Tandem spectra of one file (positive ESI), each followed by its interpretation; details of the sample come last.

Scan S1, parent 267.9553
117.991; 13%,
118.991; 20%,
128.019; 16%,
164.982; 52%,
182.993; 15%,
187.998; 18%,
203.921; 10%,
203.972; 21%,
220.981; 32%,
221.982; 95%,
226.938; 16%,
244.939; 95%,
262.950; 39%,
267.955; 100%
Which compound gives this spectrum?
Reads as inorganic or metal-containing ion. Observed at 0.6 min.

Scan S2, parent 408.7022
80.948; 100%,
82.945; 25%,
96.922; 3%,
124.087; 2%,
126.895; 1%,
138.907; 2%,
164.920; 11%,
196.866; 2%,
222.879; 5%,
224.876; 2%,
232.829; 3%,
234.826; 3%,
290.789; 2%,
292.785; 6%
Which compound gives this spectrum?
Reads as inorganic or metal-containing ion. Observed at 0.9 min.

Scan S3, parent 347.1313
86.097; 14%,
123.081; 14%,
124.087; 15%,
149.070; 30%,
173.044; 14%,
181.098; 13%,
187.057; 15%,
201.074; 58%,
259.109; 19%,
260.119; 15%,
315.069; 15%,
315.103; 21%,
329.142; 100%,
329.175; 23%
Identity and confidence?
Precursor loses C6H10O4 to 201.074. Fragments with one fitting formula: 124.087 C6H10N3+, 86.097 C5H12N+. No confident formula. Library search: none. Observed at 1.0 min.

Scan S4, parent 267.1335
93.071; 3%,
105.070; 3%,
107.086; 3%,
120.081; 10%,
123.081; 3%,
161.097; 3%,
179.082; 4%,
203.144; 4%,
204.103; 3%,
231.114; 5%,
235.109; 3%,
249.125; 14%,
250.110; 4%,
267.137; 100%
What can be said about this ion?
Precursor loses CH4O to 235.109, 2 H2O to 231.114. Fragments with one fitting formula: 120.081 C8H10N+. No confident formula. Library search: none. Observed at 1.1 min.

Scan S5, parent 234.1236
98.060; 7% C5H8NO+,
110.060; 5% C6H8NO+,
112.039; 5% C5H6NO2+,
125.060; 6% C7H9O2+,
128.071; 4%,
140.034; 12%,
140.070; 7% C7H10NO2+ (C5H6N2 lost),
142.086; 8% C7H12NO2+ (C5H4N2 lost),
152.070; 5% C8H10NO2+ (C4H6N2 lost),
181.086; 4%,
190.097; 100% C10H12N3O+ (C2H4O lost),
202.108; 6%,
210.950; 4%,
234.122; 28% precursor
Identity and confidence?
Ion formula probably C12H16N3O2+. Observed at 1.7 min.

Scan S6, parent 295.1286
81.045; 6% C4H5N2+,
85.029; 5% C4H5O2+,
120.081; 7% C8H10N+,
122.071; 14%,
123.079; 45%,
175.111; 5% C12H15O+,
232.097; 6% C13H14NO3+ (CH5NO2 lost),
235.108; 5% C12H15N2O3+ (C2H4O2 lost),
250.109; 5%,
259.107; 7% C14H15N2O3+ (2 H2O lost),
277.118; 33% C14H17N2O4+ (H2O lost),
277.154; 6%,
278.105; 7%,
295.129; 100% precursor
What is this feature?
Ion formula probably C14H19N2O5+. Observed at 1.9 min.

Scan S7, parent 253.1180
103.039; 9% C4H7O3+,
107.086; 7% C8H11+,
119.086; 7% C9H11+,
124.076; 6% C7H10NO+,
137.046; 7%,
193.099; 8%,
207.114; 7%,
208.097; 12% C11H14NO3+ (CH3NO lost),
217.098; 7% C12H13N2O2+ (2 H2O lost),
221.092; 11% C11H13N2O3+ (CH4O lost),
235.110; 35%,
235.147; 15%,
236.090; 10%,
253.119; 100% precursor
What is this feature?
Ion formula probably C12H17N2O4+. Observed at 2.0 min.

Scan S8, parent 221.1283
119.086; 3% C9H11+,
135.091; 3%,
146.060; 3% C9H8NO+ (C3H9NO lost),
158.060; 8% C10H8NO+ (C2H9NO lost),
160.076; 3% C10H10NO+ (C2H7NO lost),
161.071; 6% C9H9N2O+ (C3H8O lost),
161.096; 5%,
175.087; 3% C10H11N2O+ (C2H6O lost),
177.066; 5% C9H9N2O2+ (C3H8 lost),
193.098; 6% C10H13N2O2+ (C2H4 lost),
203.046; 3%,
203.082; 20%,
203.120; 7%,
221.128; 100% precursor
What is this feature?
Ion C12H17N2O2+, likely [M+H]+ of C12H16N2O2; structure open. Observed at 2.1 min.

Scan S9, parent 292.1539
99.044; 2% C5H7O2+,
111.044; 3% C6H7O2+,
130.087; 2% C6H12NO2+,
140.070; 2% C7H10NO2+,
154.086; 2% C8H12NO2+,
182.081; 3% C9H12NO3+,
239.128; 2% C13H19O4+ (C3H3N lost),
246.113; 3% C14H16NO3+ (C2H6O lost),
247.108; 3%,
274.110; 4%,
274.143; 5%,
275.104; 4%,
275.137; 4%,
292.156; 100% precursor
Annotation?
The ion is C16H22NO4+. Observed at 2.1 min.

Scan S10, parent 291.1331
95.049; 3% C6H7O+,
99.044; 3% C5H7O2+,
208.141; 3%,
229.134; 3% C14H17N2O+ (CH2O3 lost),
231.113; 3% C13H15N2O2+ (C2H4O2 lost),
245.130; 6%,
247.143; 5%,
255.177; 4%,
259.111; 3%,
273.087; 5%,
273.123; 19% C15H17N2O3+ (H2O lost),
273.157; 6%,
273.186; 6%,
291.135; 100% precursor
Which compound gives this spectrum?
Ion formula probably C15H19N2O4+. A better scan would help confirm this. Observed at 2.2 min.

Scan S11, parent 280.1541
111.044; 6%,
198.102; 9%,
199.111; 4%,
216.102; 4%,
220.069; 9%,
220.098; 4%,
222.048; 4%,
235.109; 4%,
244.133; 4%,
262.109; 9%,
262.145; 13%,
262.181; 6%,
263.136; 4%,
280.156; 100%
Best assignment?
Ion formula probably C15H22NO4+. Observed at 2.7 min.

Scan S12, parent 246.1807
85.029; 2% C4H5O2+,
95.050; 2% C6H7O+,
109.101; 3% C8H13+,
139.112; 2% C9H15O+,
151.112; 5% C10H15O+ (CH9N3O2 lost),
168.138; 2% C10H18NO+ (CH6N2O2 lost),
169.122; 2% C10H17O2+ (CH7N3O lost),
193.086; 2%,
200.107; 3%,
210.161; 4% C11H20N3O+ (2 H2O lost),
211.096; 3%,
228.100; 3%,
228.171; 6% C11H22N3O2+ (H2O lost),
246.182; 100% precursor
Which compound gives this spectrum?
Ion formula probably C11H24N3O3+. This ion alone may not settle the call. Observed at 2.7 min.

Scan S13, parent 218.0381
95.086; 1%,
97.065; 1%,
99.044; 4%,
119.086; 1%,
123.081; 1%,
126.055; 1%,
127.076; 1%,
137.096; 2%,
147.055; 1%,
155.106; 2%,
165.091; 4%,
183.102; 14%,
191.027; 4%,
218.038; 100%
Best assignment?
Ion formula probably C10H8N3OS+. The call may need more than this one scan. Observed at 2.9 min.

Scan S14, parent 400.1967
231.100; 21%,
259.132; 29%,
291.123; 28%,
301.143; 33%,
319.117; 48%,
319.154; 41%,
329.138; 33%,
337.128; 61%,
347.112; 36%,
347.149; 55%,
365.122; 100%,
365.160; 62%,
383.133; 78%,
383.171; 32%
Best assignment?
Precursor loses NH3 to 383.171, H2O + NH3 to 365.160. No confident formula. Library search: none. Observed at 4.0 min.

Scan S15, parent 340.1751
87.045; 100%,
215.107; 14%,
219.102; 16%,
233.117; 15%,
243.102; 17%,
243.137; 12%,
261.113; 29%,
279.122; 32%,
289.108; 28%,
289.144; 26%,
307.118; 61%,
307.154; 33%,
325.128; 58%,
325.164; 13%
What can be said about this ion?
Ion formula probably C17H26NO6+. Observed at 4.1 min.

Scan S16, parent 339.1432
135.081; 19%,
173.096; 25% C12H13O+,
187.111; 21% C13H15O+,
215.107; 26% C14H15O2+,
233.115; 20%,
257.116; 24%,
275.129; 24%,
293.141; 21%,
303.124; 29% C17H19O5+ (2 H2O lost),
303.159; 26%,
304.122; 20%,
321.136; 50%,
322.130; 27%,
339.143; 100% precursor
Annotation?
Ion C17H23O7+, likely [M+H]+ of C17H22O7; structure open. Observed at 4.2 min.

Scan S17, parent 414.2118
287.128; 17% C17H19O4+,
291.123; 18%,
305.138; 20% C17H21O5+,
315.122; 25% C18H19O5+ (C2H13NO3 lost),
315.159; 20% C19H23O4+ (CH9NO4 lost),
333.133; 48% C18H21O6+ (C2H11NO2 lost),
333.170; 24% C19H25O5+ (CH7NO3 lost),
343.154; 21% C20H23O5+ (H9NO3 lost),
351.144; 46% C18H23O7+ (C2H9NO lost),
361.127; 40%,
361.164; 39% C20H25O6+ (2 H2O + NH3 lost),
379.138; 100%,
379.176; 33% C20H27O7+ (H2O + NH3 lost),
397.147; 59%
Best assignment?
Ion C20H32NO8+, likely [M+NH4]+ of C20H28O8; structure open. Observed at 4.5 min.

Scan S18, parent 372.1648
124.039; 48%,
203.106; 26% C13H15O2+,
263.128; 26% C15H19O4+,
273.112; 28% C16H17O4+ (CH9NO4 lost),
273.148; 26%,
291.123; 55% C16H19O5+ (CH7NO3 lost),
291.159; 29%,
301.143; 32%,
309.133; 64% C16H21O6+ (CH5NO2 lost),
319.117; 43% C17H19O6+ (2 H2O + NH3 lost),
319.154; 67%,
337.128; 100% C17H21O7+ (H2O + NH3 lost),
337.165; 68%,
355.138; 64% C17H23O8+ (NH3 lost)
What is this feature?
The ion is C17H26NO8+. A better scan would help confirm this. Observed at 4.7 min.

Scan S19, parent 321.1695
173.096; 33% C12H13O+,
187.112; 26% C13H15O+,
229.097; 32%,
229.122; 29% C15H17O2+ (C3H8O3 lost),
243.137; 29% C16H19O2+ (C2H6O3 lost),
257.117; 31% C16H17O3+ (C2H8O2 lost),
257.153; 37% C17H21O2+ (CH2O2 + H2O lost),
261.149; 29% C16H21O3+ (C2H4O2 lost),
275.128; 34% C16H19O4+ (C2H6O lost),
275.164; 31% C17H23O3+ (CH2O2 lost),
285.149; 38% C18H21O3+ (2 H2O lost),
303.124; 49%,
303.160; 60% C18H23O4+ (H2O lost),
321.171; 100% precursor
What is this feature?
Ion C18H25O5+, likely [M+H]+ of C18H24O5; structure open. Observed at 5.6 min.

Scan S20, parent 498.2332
109.065; 41% C7H9O+,
121.101; 41%,
123.081; 39%,
135.081; 37%,
161.096; 41%,
165.091; 37% C10H13O2+,
173.095; 37% C12H13O+,
399.180; 40% C23H27O6+ (CH9NO4 lost),
417.151; 39%,
417.197; 59%,
435.155; 38%,
445.186; 79% C24H29O8+ (2 H2O + NH3 lost),
463.152; 44%,
463.203; 100%
What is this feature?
Ion C24H36NO10+, likely [M+NH4]+ of C24H32O10; structure open. Observed at 6.1 min.

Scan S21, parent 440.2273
107.086; 20% C8H11+,
121.102; 23%,
299.165; 21%,
327.160; 21% C20H23O4+,
341.175; 31% C21H25O4+ (CH9NO4 lost),
345.171; 24% C20H25O5+ (C2H9NO3 lost),
359.186; 50% C21H27O5+ (CH7NO3 lost),
377.159; 27% C20H25O7+ (C2H9NO lost),
377.198; 39%,
387.181; 54% C22H27O6+ (2 H2O + NH3 lost),
405.152; 25%,
405.192; 100%,
423.162; 24%,
423.210; 40%
What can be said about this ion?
Ion C22H34NO8+, likely [M+NH4]+ of C22H30O8; structure open. Observed at 7.0 min.

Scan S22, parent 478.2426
107.086; 32% C8H11+,
109.101; 31% C8H13+,
119.086; 36% C9H11+,
145.101; 31%,
161.096; 34%,
369.207; 30% C23H29O4+,
379.190; 36% C24H27O4+ (CH9NO4 lost),
397.202; 62% C24H29O5+ (CH7NO3 lost),
415.220; 41% C20H33NO8+•,
425.195; 62%,
443.161; 37%,
443.211; 100%,
461.171; 32%,
461.225; 67%
Which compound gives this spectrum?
The ion is C25H36NO8+. Observed at 7.3 min.

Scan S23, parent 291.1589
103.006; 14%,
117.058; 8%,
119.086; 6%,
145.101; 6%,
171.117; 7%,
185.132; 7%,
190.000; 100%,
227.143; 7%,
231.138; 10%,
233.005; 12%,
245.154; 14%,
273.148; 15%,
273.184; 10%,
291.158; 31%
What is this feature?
The ion is C17H23O4+. Some main peaks are unassigned, so the spectrum may be mixed. Observed at 8.2 min.

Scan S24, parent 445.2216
81.070; 24% C6H9+,
93.070; 28% C7H9+,
107.086; 25% C8H11+,
119.086; 28% C9H11+,
121.101; 29%,
123.081; 23%,
133.101; 25%,
135.081; 28%,
145.101; 28%,
149.096; 29% C10H13O+,
161.096; 26%,
173.096; 26% C12H13O+,
427.207; 32%,
445.223; 100% precursor
What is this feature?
The ion is C25H33O7+. Observed at 8.3 min.

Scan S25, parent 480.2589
95.086; 50% C7H11+,
107.086; 55% C8H11+,
109.101; 44% C8H13+,
119.086; 38% C9H11+,
121.101; 46%,
133.101; 38%,
135.081; 40%,
135.117; 44% C10H15+,
159.117; 49% C12H15+,
399.217; 44% C24H31O5+ (CH7NO3 lost),
417.231; 42%,
427.206; 60%,
445.221; 100%,
463.236; 42%
Identity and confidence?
Ion C25H38NO8+, likely [M+NH4]+ of C25H34O8; structure open. Observed at 8.4 min.

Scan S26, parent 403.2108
81.070; 20% C6H9+,
95.086; 20% C7H11+,
107.086; 22% C8H11+,
109.101; 20% C8H13+,
119.086; 19% C9H11+,
133.101; 19%,
135.081; 18%,
145.101; 18%,
147.117; 17% C11H15+,
339.195; 19% C22H27O3+ (CH2O2 + H2O lost),
357.205; 17%,
385.200; 38%,
385.239; 23%,
403.210; 100% precursor
Which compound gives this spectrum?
The ion is C23H31O6+. Observed at 8.5 min.

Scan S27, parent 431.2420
95.086; 59% C7H11+,
107.086; 59% C8H11+,
109.101; 46% C8H13+,
123.081; 49%,
133.101; 49%,
145.101; 48%,
149.096; 54% C10H13O+,
157.101; 47% C12H13+,
173.096; 45% C12H13O+,
175.112; 49% C12H15O+,
189.090; 54% C12H13O2+,
367.227; 45% C24H31O3+ (CH2O2 + H2O lost),
413.240; 49%,
431.246; 100% precursor
Which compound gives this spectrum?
Ion C25H35O6+, likely [M+H]+ of C25H34O6; structure open. Observed at 8.7 min.

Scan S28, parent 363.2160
93.070; 39% C7H9+,
95.086; 45% C7H11+,
107.086; 49% C8H11+,
119.086; 51% C9H11+,
121.101; 47%,
135.081; 40%,
137.096; 39% C9H13O+,
157.101; 41% C12H13+,
161.096; 41%,
299.201; 40% C20H27O2+ (CH2O2 + H2O lost),
327.196; 54% C21H27O3+ (2 H2O lost),
345.169; 62%,
345.207; 79% C21H29O4+ (H2O lost),
363.216; 100% precursor
Which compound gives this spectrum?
Ion C21H31O5+, likely [M+H]+ of C21H30O5; structure open. Observed at 8.7 min.

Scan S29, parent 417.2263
93.070; 24% C7H9+,
95.086; 28% C7H11+,
107.086; 31% C8H11+,
109.065; 27% C7H9O+,
109.101; 24% C8H13+,
119.086; 28% C9H11+,
121.101; 29%,
133.101; 29%,
145.101; 33%,
159.117; 31% C12H15+,
161.096; 26%,
353.211; 25% C23H29O3+ (CH2O2 + H2O lost),
399.215; 43%,
417.226; 100% precursor
What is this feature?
Ion C24H33O6+, likely [M+H]+ of C24H32O6; structure open. Observed at 8.9 min.

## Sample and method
Source given for the study: environmental samples
MS platform: Q Exactive
Preparation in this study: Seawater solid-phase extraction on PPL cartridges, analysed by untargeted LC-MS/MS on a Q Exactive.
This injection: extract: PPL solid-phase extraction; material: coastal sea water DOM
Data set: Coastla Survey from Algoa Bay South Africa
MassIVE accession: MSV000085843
